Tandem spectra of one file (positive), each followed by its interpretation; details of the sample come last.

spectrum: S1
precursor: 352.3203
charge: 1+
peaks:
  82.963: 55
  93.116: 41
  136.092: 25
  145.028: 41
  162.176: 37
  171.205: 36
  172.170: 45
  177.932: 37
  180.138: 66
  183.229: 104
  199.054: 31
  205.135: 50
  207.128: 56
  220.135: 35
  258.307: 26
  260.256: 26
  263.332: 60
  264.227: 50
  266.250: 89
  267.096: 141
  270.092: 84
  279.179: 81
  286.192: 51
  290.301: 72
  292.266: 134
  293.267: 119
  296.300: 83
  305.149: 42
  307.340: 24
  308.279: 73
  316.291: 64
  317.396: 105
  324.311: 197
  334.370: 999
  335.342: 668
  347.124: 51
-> Tentative composition C20H43NNaO2+. Another ion of the same compound would help confirm this. Some main peaks are unassigned, so the spectrum may be mixed. RT 30.2 min.

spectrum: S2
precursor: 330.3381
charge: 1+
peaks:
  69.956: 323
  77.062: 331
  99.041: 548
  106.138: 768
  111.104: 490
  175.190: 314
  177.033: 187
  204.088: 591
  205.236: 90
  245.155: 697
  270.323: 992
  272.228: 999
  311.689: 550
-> Tentative composition C20H44NO2+. Some main peaks are unassigned, so the spectrum may be mixed. RT 30.2 min.

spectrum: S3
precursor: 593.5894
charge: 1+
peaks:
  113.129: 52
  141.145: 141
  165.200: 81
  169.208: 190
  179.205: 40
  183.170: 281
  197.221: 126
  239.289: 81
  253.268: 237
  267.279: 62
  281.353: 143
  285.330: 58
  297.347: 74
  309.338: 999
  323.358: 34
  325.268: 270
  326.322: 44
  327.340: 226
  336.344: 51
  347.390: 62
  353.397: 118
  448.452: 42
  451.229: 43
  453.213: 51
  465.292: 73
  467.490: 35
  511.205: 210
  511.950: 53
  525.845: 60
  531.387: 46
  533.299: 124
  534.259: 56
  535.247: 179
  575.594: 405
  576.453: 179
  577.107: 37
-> Tentative composition C39H77O3+. A better scan would help confirm this. Some main peaks are unassigned, so the spectrum may be mixed. RT 30.0 min.

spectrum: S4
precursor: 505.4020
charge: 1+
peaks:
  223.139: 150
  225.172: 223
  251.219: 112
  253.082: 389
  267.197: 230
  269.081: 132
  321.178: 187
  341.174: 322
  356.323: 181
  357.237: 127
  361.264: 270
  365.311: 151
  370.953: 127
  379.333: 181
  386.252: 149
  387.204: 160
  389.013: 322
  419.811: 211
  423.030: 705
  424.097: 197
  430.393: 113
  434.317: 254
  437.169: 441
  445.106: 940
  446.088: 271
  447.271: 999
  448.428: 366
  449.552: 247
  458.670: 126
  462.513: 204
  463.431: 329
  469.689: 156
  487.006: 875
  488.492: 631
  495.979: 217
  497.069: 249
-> Tentative composition C30H53N2O4+. A better scan would help confirm this. Some main peaks are unassigned, so the spectrum may be mixed. RT 30.2 min.

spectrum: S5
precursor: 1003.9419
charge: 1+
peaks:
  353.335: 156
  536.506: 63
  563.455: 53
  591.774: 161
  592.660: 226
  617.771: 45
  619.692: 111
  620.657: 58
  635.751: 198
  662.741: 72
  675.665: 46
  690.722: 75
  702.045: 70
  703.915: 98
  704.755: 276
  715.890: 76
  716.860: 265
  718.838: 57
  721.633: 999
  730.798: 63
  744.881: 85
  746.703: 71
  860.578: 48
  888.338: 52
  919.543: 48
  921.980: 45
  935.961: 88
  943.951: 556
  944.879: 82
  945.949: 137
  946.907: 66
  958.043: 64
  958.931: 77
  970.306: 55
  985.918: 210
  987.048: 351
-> Tentative composition C63H123N2O6+. Another ion of the same compound would help confirm this. RT 30.1 min.

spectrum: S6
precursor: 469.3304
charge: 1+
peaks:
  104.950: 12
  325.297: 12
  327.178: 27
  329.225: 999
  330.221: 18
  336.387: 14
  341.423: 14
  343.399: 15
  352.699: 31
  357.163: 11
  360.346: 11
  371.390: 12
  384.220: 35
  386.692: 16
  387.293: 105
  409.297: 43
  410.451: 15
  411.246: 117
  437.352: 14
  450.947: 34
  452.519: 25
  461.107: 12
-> Tentative composition C28H46NaO4+. A better scan would help confirm this. RT 30.1 min.

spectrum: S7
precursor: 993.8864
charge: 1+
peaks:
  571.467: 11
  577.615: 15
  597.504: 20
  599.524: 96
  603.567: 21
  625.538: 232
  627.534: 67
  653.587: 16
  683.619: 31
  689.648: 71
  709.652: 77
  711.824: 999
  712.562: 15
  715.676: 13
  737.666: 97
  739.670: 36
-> The ion is C63H118NaO6+. A better scan would help confirm this. RT 30.0 min.

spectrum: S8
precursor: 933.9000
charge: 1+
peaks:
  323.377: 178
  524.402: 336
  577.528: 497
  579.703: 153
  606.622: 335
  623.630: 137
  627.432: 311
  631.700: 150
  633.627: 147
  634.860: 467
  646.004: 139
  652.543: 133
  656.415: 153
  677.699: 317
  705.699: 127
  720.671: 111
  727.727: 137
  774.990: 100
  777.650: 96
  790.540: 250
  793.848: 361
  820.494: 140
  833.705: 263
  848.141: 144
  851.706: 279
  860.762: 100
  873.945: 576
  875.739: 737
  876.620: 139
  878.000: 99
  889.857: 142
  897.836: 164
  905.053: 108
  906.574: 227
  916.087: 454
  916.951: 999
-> Tentative composition C59H117N2O5+. Another ion of the same compound would help confirm this. RT 29.9 min.

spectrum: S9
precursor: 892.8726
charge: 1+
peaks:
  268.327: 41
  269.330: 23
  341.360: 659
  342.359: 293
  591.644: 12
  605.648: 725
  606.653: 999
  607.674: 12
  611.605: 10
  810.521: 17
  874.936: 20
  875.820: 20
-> Tentative composition C57H114NO5+. A better scan would help confirm this. RT 29.9 min.

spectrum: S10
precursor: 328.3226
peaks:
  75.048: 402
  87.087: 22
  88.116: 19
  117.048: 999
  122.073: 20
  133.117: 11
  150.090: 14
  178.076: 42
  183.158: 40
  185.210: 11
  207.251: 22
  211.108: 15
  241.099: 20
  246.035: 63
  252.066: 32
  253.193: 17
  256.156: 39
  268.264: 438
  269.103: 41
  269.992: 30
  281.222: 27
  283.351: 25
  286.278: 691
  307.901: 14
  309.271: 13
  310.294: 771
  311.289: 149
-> Tentative composition C20H42NO2+. Some main peaks are unassigned, so the spectrum may be mixed. RT 30.2 min.

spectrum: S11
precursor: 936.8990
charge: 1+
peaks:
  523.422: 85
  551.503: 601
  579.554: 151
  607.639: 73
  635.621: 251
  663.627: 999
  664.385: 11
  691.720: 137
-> The ion is C59H118NO6+. RT 30.1 min.

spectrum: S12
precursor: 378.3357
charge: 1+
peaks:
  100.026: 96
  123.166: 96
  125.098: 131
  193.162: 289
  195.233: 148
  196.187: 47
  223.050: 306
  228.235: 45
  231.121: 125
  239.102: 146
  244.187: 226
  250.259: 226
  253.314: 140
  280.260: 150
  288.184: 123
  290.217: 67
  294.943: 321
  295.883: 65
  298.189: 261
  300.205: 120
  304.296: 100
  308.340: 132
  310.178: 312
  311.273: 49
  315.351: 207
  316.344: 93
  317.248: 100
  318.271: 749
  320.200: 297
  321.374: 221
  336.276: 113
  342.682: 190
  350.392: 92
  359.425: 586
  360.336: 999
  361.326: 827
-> The ion is C22H45NNaO2+. Another ion of the same compound would help confirm this. Some main peaks are unassigned, so the spectrum may be mixed. RT 29.9 min.

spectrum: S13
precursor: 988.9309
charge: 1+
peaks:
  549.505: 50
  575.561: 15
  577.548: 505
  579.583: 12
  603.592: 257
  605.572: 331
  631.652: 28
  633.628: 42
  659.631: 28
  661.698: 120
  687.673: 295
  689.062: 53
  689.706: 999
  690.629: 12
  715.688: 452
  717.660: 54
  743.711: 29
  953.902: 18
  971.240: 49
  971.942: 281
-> The ion is C63H122NO6+. Likely class: Glycerolipids. A better scan would help confirm this. Confidence 0.98. RT 30.0 min.

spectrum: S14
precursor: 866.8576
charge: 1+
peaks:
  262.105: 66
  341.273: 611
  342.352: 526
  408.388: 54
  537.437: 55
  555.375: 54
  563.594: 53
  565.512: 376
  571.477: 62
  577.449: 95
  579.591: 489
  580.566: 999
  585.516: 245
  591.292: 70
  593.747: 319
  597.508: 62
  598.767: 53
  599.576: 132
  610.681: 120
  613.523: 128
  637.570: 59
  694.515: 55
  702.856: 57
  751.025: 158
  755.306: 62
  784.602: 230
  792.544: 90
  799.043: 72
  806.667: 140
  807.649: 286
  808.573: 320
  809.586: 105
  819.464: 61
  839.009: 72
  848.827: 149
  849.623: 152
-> Tentative composition C55H112NO5+. A better scan would help confirm this. RT 30.0 min.

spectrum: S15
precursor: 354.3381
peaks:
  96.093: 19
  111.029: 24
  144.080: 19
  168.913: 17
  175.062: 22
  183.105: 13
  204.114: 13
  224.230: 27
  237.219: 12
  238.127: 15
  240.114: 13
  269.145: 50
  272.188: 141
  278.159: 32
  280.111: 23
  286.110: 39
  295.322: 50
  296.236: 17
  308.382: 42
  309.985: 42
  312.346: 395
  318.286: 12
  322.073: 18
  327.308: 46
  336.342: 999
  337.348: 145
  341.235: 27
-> Tentative composition C22H44NO2+. Some main peaks are unassigned, so the spectrum may be mixed. RT 30.1 min.

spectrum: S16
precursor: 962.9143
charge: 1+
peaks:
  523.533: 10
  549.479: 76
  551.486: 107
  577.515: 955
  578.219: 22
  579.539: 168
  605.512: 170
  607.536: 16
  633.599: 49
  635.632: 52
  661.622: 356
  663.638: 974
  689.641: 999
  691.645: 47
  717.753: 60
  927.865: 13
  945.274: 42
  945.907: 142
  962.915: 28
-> The ion is C61H120NO6+. A better scan would help confirm this. RT 30.1 min.

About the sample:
Organism: Homo sapiens
Acquired on: LTQ Orbitrap Velos
Treatment: viral protein orf7a plasmid
Time: 48 h
Strain: HEK293T
Material: cells
Title: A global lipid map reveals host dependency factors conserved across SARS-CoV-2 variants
